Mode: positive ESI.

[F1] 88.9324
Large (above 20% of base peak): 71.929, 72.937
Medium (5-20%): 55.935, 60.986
Likely inorganic or metal-containing ion. Estimated probability 0.80.

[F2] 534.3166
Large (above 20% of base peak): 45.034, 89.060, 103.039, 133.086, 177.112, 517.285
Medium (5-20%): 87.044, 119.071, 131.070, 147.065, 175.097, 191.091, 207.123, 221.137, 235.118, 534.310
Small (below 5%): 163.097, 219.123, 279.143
Fragments with one fitting formula: 147.065 C6H11O4+, 133.086 C6H13O3+, 131.070 C6H11O3+, 119.071 C5H11O3+, 103.039 C4H7O3+, 89.060 C4H9O2+, 87.044 C4H7O2+. Commonly read as 133.086 (polyethylene glycol unit), 89.060 (polyethylene glycol unit), though other structures fit. No formula scored well. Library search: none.

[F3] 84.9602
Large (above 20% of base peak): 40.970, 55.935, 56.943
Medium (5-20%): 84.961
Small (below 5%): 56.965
Likely inorganic or metal-containing ion. Estimated probability 0.80.

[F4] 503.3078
Large (above 20% of base peak): 45.034 [C2H5O+], 89.060 [C4H9O2+ from *CCOCCO], 133.086 [C6H13O3+ from *CCOCCOCCO]
Medium (5-20%): 87.044 [C4H7O2+], 177.112 [C8H17O4+ from *CCOCCOCCOCCO]
[M+H]+ of C22H46O12, probably undecaethylene glycol, OCCOCCOCCOCCOCCOCCOCCOCCOCCOCCOCCO. Class: Organooxygen compounds. Estimated probability 0.79.
Possible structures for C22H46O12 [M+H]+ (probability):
  undecaethylene glycol, OCCOCCOCCOCCOCCOCCOCCOCCOCCOCCOCCO 79%
  not listed 21%

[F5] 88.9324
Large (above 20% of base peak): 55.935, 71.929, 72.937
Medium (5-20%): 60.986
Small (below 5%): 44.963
Likely inorganic or metal-containing ion. Estimated probability 0.80.

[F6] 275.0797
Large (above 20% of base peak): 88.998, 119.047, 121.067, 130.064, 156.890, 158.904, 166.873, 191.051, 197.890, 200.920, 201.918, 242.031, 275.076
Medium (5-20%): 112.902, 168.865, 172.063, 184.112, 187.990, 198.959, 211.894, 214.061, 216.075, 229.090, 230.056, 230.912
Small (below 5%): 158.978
Ion formula C15H12N2NaO2+; adduct and structure open. Another ion of the same compound would help confirm this. Some main peaks are unassigned, so the spectrum may be mixed.

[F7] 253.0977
Large (above 20% of base peak): 180.081 [C13H10N+], 182.096 [C13H12N+], 210.092 [C14H12NO+]
Medium (5-20%): 236.069
Tentatively Oxcarbazepine, NC(=O)N1c2ccccc2CC(=O)c2ccccc21 (C15H12N2O2, [M+H]+). Class: Benzazepines. Estimated probability 0.60.
Possible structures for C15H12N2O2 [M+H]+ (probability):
  Oxcarbazepine, NC(=O)N1c2ccccc2CC(=O)c2ccccc21 60%
  Carbamazepine-10,11-epoxide, NC(=O)N1c2ccccc2C2OC2c2ccccc21 19%
  not listed 21%

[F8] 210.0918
Large (above 20% of base peak): 180.081 [C13H10N+], 182.096 [C13H12N+], 210.091 [C14H12NO+ precursor]
Medium (5-20%): 119.083, 167.073, 181.090
Small (below 5%): 55.055, 120.080, 181.047
Ion formula probably C14H12NO+. This spectrum alone may not be enough to confirm it. Estimated probability 0.84.
Possible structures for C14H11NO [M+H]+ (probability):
  9,10-dihydroacridine-9-carbaldehyde, O=CC1c2ccccc2Nc2ccccc21 10%
  not listed 90%

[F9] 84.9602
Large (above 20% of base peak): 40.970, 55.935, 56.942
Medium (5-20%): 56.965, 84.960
Likely inorganic or metal-containing ion. Estimated probability 0.80.

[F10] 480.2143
Large (above 20% of base peak): 287.139 [C16H19N2O3+], 480.212 [C26H30N3O6+ precursor]
Medium (5-20%): 286.133 [C19H16N3+], 452.220
Small (below 5%): 86.097 [C5H12N+], 110.071 [C5H8N3+], 152.070 [C8H10NO2+], 166.087 [C9H12NO2+], 194.080, 227.114, 239.183, 285.121, 288.142, 301.159 [C22H21O+], 392.193, 420.077, 428.731, 437.213, 453.221, 462.195
Ion C26H30N3O6+, likely [M+H]+ of C26H29N3O6; structure open. Estimated probability 0.86.
Possible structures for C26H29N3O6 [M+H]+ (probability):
  C=CC1=C(C)C(=O)NC1=Cc1[nH]c(Cc2[nH]c(C=O)c(C)c2CCC(=O)O)c(CCC(=O)O)c1C 33%
  C=CC1=C(C)C(=Cc2[nH]c(Cc3[nH]c(C=O)c(C)c3CCC(=O)O)c(CCC(=O)O)c2C)NC1=O 20%
  not listed 47%

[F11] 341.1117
Large (above 20% of base peak): 279.111 [C15H16N2NaO2+], 323.100 [C16H16N2NaO4+], 341.112 [C16H18N2NaO5+ precursor]
Medium (5-20%): 160.061 [C6H10NO4+], 204.049
Ion formula probably C16H18N2NaO5+. Estimated probability 0.66.

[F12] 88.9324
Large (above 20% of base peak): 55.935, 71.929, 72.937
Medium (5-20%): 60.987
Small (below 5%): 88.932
Likely inorganic or metal-containing ion. Estimated probability 0.80.

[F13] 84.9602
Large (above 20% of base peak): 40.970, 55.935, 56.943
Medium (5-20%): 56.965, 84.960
Likely inorganic or metal-containing ion. Estimated probability 0.80.

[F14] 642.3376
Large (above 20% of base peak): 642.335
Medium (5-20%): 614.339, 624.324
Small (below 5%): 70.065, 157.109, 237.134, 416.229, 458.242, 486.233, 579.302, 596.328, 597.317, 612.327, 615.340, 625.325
Mass differences fit H2O to 624.324, CO to 614.339. Fragments with one fitting formula: 70.065 C4H8N+. No formula scored well. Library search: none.

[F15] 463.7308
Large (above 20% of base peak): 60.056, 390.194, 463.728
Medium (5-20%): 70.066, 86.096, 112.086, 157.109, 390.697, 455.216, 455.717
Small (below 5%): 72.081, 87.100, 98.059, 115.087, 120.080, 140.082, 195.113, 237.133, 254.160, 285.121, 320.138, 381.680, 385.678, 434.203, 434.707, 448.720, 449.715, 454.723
Fragments with one fitting formula: 140.082 C6H10N3O+, 120.080 C8H10N+, 115.087 C5H11N2O+, 112.086 C5H10N3+, 98.059 C5H8NO+, 86.096 C5H12N+, 72.081 C4H10N+. Commonly read as 86.096 (leucine or isoleucine immonium), though other structures fit. No formula scored well. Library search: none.

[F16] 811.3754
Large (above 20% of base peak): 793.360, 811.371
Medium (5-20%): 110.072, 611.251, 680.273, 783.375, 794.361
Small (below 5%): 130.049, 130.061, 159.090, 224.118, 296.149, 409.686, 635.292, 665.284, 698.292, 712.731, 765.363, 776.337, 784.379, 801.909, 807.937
Mass differences fit H2O to 793.360. Fragments with one fitting formula: 110.072 C5H8N3+. No formula scored well. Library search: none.

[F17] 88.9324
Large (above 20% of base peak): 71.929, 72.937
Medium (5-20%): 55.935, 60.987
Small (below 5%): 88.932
Likely inorganic or metal-containing ion. Estimated probability 0.80.

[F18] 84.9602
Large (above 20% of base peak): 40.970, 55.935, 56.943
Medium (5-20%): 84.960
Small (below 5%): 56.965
Likely inorganic or metal-containing ion. Estimated probability 0.80.

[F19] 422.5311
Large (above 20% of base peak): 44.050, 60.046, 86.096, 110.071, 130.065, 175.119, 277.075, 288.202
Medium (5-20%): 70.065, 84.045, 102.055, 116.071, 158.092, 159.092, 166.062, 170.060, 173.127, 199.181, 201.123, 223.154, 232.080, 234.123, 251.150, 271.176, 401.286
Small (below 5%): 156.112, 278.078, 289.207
Fragments with one fitting formula: 158.092 C6H12N3O2+, 130.065 C9H8N+, 116.071 C5H10NO2+, 110.071 C5H8N3+, 102.055 C4H8NO2+, 86.096 C5H12N+, 84.045 C4H6NO+, 70.065 C4H8N+. Commonly read as 130.065 (indole methylene), 110.071 (histidine immonium), 86.096 (leucine or isoleucine immonium), though other structures fit. No formula scored well. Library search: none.

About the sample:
Source: Homo sapiens
Instrument: 6545 Q-TOF LC/MS
Dose: 50 uL injection
Project: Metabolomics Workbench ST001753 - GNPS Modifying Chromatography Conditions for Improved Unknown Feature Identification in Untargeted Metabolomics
Keywords: GNPS
